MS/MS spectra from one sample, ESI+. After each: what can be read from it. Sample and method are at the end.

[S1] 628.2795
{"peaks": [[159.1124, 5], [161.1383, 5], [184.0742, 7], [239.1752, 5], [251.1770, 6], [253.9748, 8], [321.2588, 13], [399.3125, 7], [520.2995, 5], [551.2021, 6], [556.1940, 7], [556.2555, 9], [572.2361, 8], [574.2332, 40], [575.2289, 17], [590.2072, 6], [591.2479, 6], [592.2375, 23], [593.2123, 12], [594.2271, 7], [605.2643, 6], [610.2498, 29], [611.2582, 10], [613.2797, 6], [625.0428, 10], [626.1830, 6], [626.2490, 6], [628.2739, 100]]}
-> Fragments with one fitting formula: 161.1383 C6H17N4O+. Ranked ion formulas (unconfirmed): C26H46NO16+ (62% of fragment height). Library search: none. Retention 4.4 min.

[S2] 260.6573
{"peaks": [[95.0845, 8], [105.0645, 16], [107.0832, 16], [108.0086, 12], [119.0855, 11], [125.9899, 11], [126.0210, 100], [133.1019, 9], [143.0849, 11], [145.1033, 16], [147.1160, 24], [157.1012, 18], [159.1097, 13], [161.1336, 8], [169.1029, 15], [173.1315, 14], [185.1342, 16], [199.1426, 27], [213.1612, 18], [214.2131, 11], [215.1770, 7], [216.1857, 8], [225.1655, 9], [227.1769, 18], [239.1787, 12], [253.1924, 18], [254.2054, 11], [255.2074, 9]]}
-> No confident formula. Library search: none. Retention 4.4 min.

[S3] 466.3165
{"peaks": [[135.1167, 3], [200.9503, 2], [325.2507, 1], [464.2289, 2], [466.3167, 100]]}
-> Best ion formula, uncertain: C26H44NO6+. Another ion of the same compound would help confirm this. (p = 0.68). Retention 8.3 min.
Fragment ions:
  135.1167 = C10H15+
  325.2507 = C23H33O+
  466.3167 = C26H44NO6+ precursor

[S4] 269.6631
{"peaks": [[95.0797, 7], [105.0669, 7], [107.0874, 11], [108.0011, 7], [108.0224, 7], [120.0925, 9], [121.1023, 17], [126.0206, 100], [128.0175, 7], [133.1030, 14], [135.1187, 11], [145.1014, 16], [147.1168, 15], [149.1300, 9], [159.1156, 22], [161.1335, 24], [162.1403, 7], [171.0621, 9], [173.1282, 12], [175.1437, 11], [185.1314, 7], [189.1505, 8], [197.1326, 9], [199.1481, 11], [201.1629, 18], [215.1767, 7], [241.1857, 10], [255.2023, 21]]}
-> No confident formula. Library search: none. Retention 4.7 min.

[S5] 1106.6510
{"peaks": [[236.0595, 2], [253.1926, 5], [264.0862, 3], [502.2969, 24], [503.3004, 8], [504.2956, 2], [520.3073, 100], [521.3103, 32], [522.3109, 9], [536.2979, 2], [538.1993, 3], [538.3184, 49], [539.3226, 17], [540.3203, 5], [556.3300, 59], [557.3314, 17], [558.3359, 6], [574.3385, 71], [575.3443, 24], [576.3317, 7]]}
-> Best ion formula, uncertain: C56H100NO16S2+. Another ion of the same compound would help confirm this. Much of the strong signal is not assigned to this ion. Retention 4.4 min.

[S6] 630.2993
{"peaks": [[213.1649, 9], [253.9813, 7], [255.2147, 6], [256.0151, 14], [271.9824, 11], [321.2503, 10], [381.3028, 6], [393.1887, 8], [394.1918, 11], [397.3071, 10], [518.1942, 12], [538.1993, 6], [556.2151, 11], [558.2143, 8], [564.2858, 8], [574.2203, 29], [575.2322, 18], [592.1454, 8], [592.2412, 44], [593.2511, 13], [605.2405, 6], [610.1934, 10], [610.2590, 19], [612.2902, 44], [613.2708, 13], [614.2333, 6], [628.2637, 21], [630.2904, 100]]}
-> Mass differences fit NH3 to 613.2708, H2O to 612.2902. No confident formula. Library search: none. Retention 4.5 min.

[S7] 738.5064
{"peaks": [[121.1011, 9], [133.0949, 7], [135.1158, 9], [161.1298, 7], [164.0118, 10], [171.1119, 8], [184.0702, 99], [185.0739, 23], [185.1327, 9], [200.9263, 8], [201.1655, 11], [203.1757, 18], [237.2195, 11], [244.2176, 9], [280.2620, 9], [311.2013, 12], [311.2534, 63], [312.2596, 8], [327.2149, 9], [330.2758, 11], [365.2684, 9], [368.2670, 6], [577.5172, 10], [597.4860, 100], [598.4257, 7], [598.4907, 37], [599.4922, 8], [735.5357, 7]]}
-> The ion is C41H73NO8P+. Retention 8.6 min.

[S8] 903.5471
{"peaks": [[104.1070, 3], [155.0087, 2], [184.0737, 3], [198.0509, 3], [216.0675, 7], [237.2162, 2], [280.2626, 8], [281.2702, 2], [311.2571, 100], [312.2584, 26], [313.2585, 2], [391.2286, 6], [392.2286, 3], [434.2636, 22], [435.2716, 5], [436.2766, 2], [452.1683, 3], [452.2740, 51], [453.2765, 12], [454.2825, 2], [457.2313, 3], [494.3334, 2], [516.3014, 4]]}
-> Best ion formula, uncertain: C42H85N2O14P2+. Likely class: Glycerophospholipids. (p = 0.82). Retention 5.6 min.
Fragment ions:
  280.2626 = C18H34NO+

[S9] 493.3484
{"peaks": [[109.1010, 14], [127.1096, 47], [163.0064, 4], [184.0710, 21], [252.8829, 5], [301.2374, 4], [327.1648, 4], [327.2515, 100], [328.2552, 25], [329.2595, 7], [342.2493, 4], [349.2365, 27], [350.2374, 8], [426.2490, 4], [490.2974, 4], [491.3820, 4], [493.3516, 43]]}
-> Best ion formula, uncertain: C27H50NaO6+. Retention 8.7 min.
Fragment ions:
  109.1010 = C8H13+
  349.2365 = C19H34NaO4+
  493.3516 = C27H50NaO6+ precursor

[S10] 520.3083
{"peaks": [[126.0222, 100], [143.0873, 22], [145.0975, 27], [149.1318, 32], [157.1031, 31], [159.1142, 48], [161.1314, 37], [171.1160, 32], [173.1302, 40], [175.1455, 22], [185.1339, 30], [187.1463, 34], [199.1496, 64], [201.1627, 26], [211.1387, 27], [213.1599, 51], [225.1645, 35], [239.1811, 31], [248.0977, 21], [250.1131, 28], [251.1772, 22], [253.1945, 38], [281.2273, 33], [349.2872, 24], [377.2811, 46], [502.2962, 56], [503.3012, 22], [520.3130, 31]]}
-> Mass differences fit H2O to 502.2962. Fragments with one fitting formula: 149.1318 C11H17+. No confident formula. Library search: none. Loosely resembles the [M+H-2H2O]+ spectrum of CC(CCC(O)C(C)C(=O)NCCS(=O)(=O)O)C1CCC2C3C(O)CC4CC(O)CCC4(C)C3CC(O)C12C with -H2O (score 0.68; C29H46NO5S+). Retention 4.2 min.

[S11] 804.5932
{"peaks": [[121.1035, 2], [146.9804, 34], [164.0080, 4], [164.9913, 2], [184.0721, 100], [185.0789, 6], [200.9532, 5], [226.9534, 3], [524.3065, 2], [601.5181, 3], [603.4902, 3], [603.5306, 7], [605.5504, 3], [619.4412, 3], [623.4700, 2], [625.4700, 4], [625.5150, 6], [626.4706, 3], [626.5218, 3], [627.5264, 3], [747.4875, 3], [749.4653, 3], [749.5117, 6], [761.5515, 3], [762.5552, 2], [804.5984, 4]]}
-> Best ion formula, uncertain: C45H84NNaO7P+. Another ion of the same compound would help confirm this. (p = 0.76). Retention 8.9 min.
Fragment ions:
  146.9804 = C2H5NaO4P+
  164.0080 = C2H8NNaO4P+
  200.9532 = C4H3NaO6P+
  625.4700 = C38H67NaO3P+

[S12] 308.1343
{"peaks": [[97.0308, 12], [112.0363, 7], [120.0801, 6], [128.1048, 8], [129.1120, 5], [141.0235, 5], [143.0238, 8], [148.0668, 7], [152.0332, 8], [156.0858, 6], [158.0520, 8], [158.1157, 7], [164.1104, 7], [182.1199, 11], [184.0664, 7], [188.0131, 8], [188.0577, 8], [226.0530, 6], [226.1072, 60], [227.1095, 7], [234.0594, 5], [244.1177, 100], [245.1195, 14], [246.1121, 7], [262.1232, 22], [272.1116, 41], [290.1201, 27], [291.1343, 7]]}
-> Best ion formula, uncertain: C12H22NO8+. A better scan would help confirm this. (p = 0.74). Retention 0.5 min.
Fragment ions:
  120.0801 = C8H10N+
  152.0332 = C7H6NO3+
  158.1157 = C8H16NO2+
  226.0530 = C6H12NO8+ loss of C6H10
  226.1072 = C11H16NO4+ loss of CH6O4
  234.0594 = C8H12NO7+ loss of C4H10O
  244.1177 = C11H18NO5+ loss of CH2O2 + H2O
  272.1116 = C12H18NO6+ loss of 2 H2O
  290.1201 = C12H20NO7+ loss of H2O

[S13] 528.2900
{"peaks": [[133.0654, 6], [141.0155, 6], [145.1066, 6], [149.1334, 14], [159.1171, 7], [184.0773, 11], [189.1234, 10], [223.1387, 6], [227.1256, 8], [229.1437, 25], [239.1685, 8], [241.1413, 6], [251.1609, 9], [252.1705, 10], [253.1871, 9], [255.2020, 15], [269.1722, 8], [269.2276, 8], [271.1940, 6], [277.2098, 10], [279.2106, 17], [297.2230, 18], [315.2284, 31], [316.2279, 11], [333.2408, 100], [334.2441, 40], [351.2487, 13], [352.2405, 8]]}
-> Fragments with one fitting formula: 159.1171 C12H15+, 149.1334 C11H17+, 145.1066 C5H13N4O+. No confident formula. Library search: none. Retention 3.8 min.

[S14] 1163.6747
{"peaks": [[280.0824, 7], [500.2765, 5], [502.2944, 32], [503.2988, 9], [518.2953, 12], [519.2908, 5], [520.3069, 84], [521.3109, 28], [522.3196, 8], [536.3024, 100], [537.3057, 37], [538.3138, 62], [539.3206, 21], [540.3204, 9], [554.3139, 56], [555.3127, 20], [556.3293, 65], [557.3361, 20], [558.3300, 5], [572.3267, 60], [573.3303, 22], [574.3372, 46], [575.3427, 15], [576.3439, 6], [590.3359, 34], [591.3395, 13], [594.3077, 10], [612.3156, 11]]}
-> Best ion formula, uncertain: C60H100NaO20+. Another ion of the same compound would help confirm this. Much of the strong signal is not assigned to this ion. Retention 4.4 min.

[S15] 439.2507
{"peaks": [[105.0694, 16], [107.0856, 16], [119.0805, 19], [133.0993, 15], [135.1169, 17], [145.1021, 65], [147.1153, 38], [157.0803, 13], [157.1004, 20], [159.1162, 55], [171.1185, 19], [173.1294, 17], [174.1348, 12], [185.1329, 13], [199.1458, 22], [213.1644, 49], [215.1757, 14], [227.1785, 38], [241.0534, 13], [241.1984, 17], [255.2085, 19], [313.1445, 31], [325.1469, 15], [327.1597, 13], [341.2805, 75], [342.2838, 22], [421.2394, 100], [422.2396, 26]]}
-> C24H39O5S+; most likely C24H42O7S as [M+H-2H2O]+. No structure assigned. Likely class: Steroids and steroid derivatives. (p = 0.88). Retention 4.7 min.
Structure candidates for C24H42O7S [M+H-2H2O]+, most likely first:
  Petromyzonol sulfate, CC(CCCOS(=O)(=O)O)C1CCC2C3C(O)CC4CC(O)CCC4(C)C3CC(O)C12C, p=47%
  CC(CCCO)C1CCC2C3C(O)CC4CC(OS(=O)(=O)O)CCC4(C)C3CC(O)C12C (in silico), p=3%
  something else, p=50%
Fragment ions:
  105.0694 = C8H9+
  107.0856 = C8H11+
  133.0993 = C10H13+
  135.1169 = C10H15+
  145.1021 = C11H13+
  147.1153 = C11H15+
  157.1004 = C12H13+
  159.1162 = C12H15+
  171.1185 = C10H19S+
  185.1329 = C14H17+
  199.1458 = C15H19+
  227.1785 = C17H23+
  241.0534 = C11H13O4S+
  241.1984 = C15H29S+
  255.2085 = C19H27+
  313.1445 = C16H25O4S+
  325.1469 = C17H25O4S+
  327.1597 = C17H27O4S+
  341.2805 = C24H37O+ loss of H2O4S
  421.2394 = C24H37O4S+ loss of H2O

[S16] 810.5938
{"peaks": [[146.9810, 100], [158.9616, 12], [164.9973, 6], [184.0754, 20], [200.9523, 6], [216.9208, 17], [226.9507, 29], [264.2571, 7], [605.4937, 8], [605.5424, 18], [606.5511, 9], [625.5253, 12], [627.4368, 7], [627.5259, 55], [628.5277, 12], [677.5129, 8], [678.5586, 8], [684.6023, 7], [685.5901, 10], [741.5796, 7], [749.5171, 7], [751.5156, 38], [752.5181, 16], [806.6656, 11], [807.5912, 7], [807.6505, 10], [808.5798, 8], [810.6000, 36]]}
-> Best ion formula, uncertain: C46H85NO8P+. Retention 10.2 min.

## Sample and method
Source given for the study: animalia
Instrument: maXis
Preparation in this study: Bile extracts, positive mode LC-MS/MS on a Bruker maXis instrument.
Method: positive mode LC-MS/MS, maXis
Material: bile
Title: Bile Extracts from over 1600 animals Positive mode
